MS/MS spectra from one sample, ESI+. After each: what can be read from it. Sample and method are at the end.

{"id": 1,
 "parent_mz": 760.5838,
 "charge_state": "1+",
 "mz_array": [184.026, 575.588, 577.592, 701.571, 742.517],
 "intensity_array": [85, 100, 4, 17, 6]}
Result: The ion is C42H83NO8P+. This scan alone may not settle the call. It comes off at 2791 s.

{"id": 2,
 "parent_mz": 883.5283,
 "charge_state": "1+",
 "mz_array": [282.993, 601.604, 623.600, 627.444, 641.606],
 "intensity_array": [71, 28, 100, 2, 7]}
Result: C45H81NaO13P+; most likely C45H81O13P as [M+Na]+. No structure assigned. Likely class: Glycerophospholipids. This scan alone may not settle the call. Estimated probability 0.88. It comes off at 2835 s.
Peaks:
623.600 = C40H79O4+

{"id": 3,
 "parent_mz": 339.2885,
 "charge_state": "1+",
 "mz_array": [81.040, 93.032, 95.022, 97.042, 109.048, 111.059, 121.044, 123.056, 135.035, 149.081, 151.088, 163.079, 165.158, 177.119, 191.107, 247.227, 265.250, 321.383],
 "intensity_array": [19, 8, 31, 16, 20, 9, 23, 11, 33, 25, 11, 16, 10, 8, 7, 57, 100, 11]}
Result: Tentative composition C21H39O3+. This scan alone may not settle the call. Much of the strong signal is not assigned to this ion. It comes off at 2874 s.

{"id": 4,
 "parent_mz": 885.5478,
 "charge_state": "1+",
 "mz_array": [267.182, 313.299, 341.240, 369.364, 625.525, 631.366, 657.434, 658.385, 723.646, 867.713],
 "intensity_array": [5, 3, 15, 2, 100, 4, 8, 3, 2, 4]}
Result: Tentative composition C47H82O13P+. It comes off at 2859 s.

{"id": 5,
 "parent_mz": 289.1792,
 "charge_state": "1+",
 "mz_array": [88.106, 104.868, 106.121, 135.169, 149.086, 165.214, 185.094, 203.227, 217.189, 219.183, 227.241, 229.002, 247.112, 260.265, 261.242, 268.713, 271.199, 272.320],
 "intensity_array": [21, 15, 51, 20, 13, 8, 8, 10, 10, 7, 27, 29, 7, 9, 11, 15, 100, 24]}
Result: The ion is C18H25O3+. This scan alone may not settle the call. Much of the strong signal is not assigned to this ion. It comes off at 2789 s.

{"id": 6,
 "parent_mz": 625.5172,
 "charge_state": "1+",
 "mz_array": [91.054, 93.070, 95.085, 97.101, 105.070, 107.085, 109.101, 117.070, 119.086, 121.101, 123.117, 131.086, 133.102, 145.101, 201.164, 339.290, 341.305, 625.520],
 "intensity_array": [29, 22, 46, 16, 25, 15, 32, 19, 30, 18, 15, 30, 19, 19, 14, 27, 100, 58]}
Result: Tentative composition C41H69O4+. It comes off at 2838 s.
Peaks:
91.054 = C7H7+
93.070 = C7H9+
95.085 = C7H11+
97.101 = C7H13+
105.070 = C8H9+
107.085 = C8H11+
109.101 = C8H13+
117.070 = C9H9+
119.086 = C9H11+
121.101 = C9H13+
123.117 = C9H15+
131.086 = C10H11+
133.102 = C10H13+
145.101 = C11H13+
201.164 = C15H21+
339.290 = C21H39O3+
341.305 = C21H41O3+
625.520 = C41H69O4+ (precursor)

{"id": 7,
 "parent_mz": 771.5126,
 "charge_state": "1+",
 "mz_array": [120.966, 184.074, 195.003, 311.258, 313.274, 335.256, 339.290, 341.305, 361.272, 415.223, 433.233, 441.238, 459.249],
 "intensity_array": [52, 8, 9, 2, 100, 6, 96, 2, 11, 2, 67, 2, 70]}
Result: Tentative composition C40H77NaO10P+. It comes off at 2825 s.
Peaks:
195.003 = C3H9NaO6P+
313.274 = C19H37O3+
335.256 = C19H36NaO3+
339.290 = C21H39O3+
361.272 = C21H38NaO3+
433.233 = C19H39NaO7P+
459.249 = C21H41NaO7P+

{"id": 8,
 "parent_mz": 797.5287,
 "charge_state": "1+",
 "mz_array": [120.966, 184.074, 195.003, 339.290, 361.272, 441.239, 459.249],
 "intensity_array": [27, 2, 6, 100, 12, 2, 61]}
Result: Tentative composition C42H79NaO10P+. It comes off at 2869 s.
Peaks:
195.003 = C3H9NaO6P+
339.290 = C21H39O3+
361.272 = C21H38NaO3+
459.249 = C21H41NaO7P+

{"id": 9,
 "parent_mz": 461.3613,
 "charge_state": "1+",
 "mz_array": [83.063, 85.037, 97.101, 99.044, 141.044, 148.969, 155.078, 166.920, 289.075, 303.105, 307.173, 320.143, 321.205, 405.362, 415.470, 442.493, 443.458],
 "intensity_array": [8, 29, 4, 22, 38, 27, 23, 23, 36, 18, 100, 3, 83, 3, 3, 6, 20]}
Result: The ion is C29H49O4+. This scan alone may not settle the call. Much of the strong signal is not assigned to this ion. It comes off at 2827 s.

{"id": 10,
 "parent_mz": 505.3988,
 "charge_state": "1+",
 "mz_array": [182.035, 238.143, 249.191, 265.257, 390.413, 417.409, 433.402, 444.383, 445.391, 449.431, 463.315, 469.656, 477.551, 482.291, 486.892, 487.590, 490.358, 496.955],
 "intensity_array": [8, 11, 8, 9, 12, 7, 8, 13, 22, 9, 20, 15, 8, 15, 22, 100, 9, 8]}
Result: Tentative composition C30H53N2O4+. This scan alone may not settle the call. It comes off at 2862 s.

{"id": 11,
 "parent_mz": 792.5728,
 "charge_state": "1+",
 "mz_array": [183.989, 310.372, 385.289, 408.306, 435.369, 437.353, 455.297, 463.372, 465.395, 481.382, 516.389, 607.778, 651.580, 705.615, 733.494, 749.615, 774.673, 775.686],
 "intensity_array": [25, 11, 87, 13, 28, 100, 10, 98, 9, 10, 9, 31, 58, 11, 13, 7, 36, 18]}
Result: Tentative composition C42H83NO10P+. It comes off at 2851 s.

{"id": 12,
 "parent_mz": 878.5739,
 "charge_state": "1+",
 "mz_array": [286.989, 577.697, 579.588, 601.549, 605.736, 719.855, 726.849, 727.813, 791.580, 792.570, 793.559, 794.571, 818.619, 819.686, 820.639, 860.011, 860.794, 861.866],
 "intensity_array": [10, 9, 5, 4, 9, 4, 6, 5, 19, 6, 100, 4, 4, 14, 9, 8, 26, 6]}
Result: Tentative composition C45H85NO13P+. Estimated probability 0.55. It comes off at 2810 s.
Peaks:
579.588 = C42H75+
791.580 = C43H84O10P+
793.559 = C42H82O11P+

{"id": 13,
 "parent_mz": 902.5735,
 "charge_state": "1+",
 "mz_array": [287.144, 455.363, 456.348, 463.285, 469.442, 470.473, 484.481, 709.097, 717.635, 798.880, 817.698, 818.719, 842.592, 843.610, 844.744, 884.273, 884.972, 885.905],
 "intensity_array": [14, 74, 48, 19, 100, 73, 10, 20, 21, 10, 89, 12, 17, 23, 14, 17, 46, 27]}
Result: Tentative composition C47H85NO13P+. This scan alone may not settle the call. Estimated probability 0.72. It comes off at 2840 s.
Peaks:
287.144 = C21H19O+
456.348 = C29H46NO3+
463.285 = C30H39O4+
469.442 = C33H57O+
470.473 = C33H60N+

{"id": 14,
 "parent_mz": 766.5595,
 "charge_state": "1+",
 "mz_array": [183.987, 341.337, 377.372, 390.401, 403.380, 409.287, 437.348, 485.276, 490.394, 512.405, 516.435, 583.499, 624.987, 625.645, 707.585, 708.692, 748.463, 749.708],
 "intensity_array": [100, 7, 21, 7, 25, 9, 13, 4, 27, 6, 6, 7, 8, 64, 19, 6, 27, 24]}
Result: Tentative composition C40H81NO10P+. This scan alone may not settle the call. It comes off at 2816 s.

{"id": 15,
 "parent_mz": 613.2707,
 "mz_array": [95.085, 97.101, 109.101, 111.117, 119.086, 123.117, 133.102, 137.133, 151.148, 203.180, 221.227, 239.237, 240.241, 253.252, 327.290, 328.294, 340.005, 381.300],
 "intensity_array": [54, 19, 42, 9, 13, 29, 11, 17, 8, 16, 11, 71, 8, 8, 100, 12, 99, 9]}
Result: Fragments with one fitting formula: 151.148 C11H19+, 137.133 C10H17+, 133.102 C10H13+, 123.117 C9H15+, 119.086 C9H11+, 111.117 C8H15+, 109.101 C8H13+, 97.101 C7H13+, 95.085 C7H11+. Candidate ion formulas, none certain: C27H41N4O12+ 0.16. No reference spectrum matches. It comes off at 2860 s.

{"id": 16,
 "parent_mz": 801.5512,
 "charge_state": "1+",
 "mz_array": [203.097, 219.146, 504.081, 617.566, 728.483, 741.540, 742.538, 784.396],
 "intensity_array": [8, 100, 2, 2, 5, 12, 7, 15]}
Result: C48H73N4O6+; most likely C48H69N3O6 as [M+NH4]+. No structure assigned. Likely class: Benzene and substituted derivatives. This ion alone may not settle the call. Estimated probability 0.73. It comes off at 2794 s.
Peaks:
219.146 = C8H19N4O3+

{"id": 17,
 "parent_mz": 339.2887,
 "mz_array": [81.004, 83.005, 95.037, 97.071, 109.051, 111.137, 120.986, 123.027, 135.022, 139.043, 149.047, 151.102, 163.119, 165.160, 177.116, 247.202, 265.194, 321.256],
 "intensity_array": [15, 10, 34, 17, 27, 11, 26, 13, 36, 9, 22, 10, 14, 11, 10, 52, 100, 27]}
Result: The ion is C21H39O3+. This scan alone may not settle the call. Much of the strong signal is not assigned to this ion. It comes off at 2819 s.

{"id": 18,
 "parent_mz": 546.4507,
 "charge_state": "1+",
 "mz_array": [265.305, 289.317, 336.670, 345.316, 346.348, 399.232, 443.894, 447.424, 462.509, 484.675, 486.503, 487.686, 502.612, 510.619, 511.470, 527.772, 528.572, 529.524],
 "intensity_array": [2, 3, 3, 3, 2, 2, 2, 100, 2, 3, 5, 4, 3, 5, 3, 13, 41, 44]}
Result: Tentative composition C34H60NO4+. This scan alone may not settle the call. It comes off at 2813 s.

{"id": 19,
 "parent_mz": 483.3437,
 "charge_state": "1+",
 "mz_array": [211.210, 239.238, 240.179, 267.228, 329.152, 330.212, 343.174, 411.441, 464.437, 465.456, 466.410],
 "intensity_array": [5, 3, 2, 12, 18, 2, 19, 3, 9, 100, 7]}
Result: The ion is C29H48NaO4+. This scan alone may not settle the call. Much of the strong signal is not assigned to this ion. It comes off at 2849 s.

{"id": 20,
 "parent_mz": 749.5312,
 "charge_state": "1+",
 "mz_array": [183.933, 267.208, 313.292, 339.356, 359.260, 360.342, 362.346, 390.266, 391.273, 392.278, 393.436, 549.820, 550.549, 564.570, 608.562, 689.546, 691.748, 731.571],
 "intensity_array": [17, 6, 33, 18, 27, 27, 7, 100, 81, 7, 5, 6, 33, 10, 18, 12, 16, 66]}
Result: Tentative composition C40H78O10P+. This scan alone may not settle the call. It comes off at 2817 s.

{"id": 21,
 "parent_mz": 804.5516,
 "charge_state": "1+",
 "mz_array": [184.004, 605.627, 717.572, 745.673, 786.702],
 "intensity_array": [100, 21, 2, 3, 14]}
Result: Tentative composition C46H79NO8P+. Estimated probability 0.51. It comes off at 2853 s.

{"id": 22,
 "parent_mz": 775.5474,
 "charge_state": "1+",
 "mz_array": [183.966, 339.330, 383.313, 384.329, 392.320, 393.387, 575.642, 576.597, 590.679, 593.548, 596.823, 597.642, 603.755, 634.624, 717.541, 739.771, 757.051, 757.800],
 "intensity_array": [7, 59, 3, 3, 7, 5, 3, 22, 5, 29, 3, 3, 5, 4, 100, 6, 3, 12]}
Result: Tentative composition C42H80O10P+. This scan alone may not settle the call. It comes off at 2869 s.

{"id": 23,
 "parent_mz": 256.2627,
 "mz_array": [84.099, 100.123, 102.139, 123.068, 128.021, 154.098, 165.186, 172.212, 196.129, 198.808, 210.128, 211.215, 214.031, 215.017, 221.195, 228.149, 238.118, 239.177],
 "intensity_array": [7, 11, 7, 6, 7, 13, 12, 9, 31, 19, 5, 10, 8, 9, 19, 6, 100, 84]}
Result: Tentative composition C16H34NO+. This scan alone may not settle the call. Much of the strong signal is not assigned to this ion. It comes off at 2781 s.

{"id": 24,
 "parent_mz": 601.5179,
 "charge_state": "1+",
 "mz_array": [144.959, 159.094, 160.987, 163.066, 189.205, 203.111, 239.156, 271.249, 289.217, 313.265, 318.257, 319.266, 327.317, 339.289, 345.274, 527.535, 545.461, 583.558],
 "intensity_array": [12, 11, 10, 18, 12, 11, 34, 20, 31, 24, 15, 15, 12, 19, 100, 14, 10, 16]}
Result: Tentative composition C39H69O4+. Much of the strong signal is not assigned to this ion. It comes off at 2806 s.

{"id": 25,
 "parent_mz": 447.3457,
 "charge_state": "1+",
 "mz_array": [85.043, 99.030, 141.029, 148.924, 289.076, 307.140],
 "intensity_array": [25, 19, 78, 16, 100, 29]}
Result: Tentative composition C28H47O4+. This scan alone may not settle the call. Much of the strong signal is not assigned to this ion. It comes off at 2838 s.

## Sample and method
Sample origin: Homo sapiens
Mass spectrometer: LTQ Orbitrap Velos
This injection: method: lipidomics, positive mode; material: Calu-3 2B4 cells; time: 12 hours; treatment: MERS-CoV delta4b mutant infection
Dataset: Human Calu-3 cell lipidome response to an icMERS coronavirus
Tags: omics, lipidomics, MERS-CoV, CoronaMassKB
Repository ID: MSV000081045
